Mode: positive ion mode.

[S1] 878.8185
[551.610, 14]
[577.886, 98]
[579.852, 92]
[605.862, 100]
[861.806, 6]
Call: Tentative composition C55H108NO6+. Some main peaks are unassigned, so the spectrum may be mixed. Retention 28.7 min.

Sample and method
Species: Homo sapiens
MS platform: LTQ Orbitrap Velos
Sample: material: cells; treatment: viral protein orf9b plasmid; strain: HEK293T; time: 48 h
Study: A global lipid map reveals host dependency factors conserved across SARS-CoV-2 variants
